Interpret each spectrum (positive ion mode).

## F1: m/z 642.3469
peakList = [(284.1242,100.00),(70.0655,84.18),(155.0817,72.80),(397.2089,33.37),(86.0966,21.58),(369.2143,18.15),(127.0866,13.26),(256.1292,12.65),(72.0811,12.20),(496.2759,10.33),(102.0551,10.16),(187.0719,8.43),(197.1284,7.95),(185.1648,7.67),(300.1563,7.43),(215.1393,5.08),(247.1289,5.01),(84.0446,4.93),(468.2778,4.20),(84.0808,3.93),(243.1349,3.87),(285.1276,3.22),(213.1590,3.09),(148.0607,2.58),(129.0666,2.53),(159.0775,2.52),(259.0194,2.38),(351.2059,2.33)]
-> Fragments with one fitting formula: 155.0817 C7H11N2O2+, 127.0866 C6H11N2O+, 102.0551 C4H8NO2+, 86.0966 C5H12N+, 72.0811 C4H10N+, 70.0655 C4H8N+. Commonly read as 86.0966 (leucine or isoleucine immonium), 70.0655 (proline immonium), though other structures fit. Eluted at 2.7 min.

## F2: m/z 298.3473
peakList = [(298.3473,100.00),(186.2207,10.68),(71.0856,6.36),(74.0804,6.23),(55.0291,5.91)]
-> Ion formula probably C20H44N+. Eluted at 6.6 min.

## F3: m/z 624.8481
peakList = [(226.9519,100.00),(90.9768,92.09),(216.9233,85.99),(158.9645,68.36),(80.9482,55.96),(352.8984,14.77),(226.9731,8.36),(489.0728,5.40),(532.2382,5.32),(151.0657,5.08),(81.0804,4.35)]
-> Reads as inorganic or metal-containing ion. Eluted at 0.3 min.

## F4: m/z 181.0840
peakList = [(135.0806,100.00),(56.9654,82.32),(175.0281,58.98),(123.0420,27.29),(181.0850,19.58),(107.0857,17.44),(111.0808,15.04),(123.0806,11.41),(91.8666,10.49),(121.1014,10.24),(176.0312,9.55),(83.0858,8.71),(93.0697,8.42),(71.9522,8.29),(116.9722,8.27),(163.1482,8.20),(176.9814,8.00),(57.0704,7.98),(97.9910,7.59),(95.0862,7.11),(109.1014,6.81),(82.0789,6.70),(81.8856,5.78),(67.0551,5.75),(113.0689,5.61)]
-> Ion formula probably C8H14NaO3+. The call may need more than this one scan. Eluted at 4.8 min.

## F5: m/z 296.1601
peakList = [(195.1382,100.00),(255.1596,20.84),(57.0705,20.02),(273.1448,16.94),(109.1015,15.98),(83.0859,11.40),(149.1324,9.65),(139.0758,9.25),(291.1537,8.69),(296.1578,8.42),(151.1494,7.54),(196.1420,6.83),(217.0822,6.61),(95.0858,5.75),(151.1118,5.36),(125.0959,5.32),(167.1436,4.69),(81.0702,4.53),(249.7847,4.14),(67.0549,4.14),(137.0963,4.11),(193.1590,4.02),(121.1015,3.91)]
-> Fragments with one fitting formula: 151.1118 C10H15O+, 139.0758 C8H11O2+, 125.0959 C8H13O+, 109.1015 C8H13+, 95.0858 C7H11+, 83.0859 C6H11+. Eluted at 4.8 min.

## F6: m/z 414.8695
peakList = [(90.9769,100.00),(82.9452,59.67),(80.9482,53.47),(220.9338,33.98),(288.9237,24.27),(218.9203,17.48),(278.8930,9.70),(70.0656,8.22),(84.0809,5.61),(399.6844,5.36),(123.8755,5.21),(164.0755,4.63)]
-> Reads as inorganic or metal-containing ion. Eluted at 0.3 min.

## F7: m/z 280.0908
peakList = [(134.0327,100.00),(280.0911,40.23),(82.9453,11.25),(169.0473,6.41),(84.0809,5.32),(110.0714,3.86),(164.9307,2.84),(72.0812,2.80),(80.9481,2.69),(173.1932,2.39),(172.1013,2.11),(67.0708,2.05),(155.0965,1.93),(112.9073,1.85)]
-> Ion formula probably C10H15N3NaO5+. Eluted at 0.4 min.
Fragment ions: 84.0809 C5H10N+ | 134.0327 C4H5N3NaO+ | 169.0473 C6H10NaO4+ | 280.0911 C10H15N3NaO5+ precursor

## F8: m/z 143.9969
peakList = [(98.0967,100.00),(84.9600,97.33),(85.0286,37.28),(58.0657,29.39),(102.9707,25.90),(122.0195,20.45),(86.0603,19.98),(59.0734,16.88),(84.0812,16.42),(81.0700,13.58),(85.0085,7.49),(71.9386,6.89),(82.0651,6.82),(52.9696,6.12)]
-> Reads as inorganic or metal-containing ion. A better scan would help confirm this. Eluted at 0.3 min.

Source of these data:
Organism or sample type: Pseudomonas psychrophila
MS platform: Q Exactive
Preparation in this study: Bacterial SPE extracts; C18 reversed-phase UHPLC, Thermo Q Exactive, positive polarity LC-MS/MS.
Method: C18 RP, positive, Q Exactive
Data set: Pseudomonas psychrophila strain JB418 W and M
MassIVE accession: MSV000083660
